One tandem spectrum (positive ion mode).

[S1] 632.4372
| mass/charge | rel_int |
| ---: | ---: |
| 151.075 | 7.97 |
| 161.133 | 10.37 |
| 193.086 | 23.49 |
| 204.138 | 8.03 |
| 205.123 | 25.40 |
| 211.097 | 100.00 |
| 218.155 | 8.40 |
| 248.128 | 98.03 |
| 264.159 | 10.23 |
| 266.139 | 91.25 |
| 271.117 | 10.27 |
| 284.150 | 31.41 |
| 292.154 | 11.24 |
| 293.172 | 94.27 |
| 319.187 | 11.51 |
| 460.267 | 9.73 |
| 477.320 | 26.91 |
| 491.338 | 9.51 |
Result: Small ions: 161.133 C12H17+. RT 692 s.

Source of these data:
Source: Pseudo-nitzschia delicatissima
Mass spectrometer: Q-Exactive
Material: culture dissolved organic matter
Extract: filtered (DOM)
Project: Pseudonitzschia Metabolomes
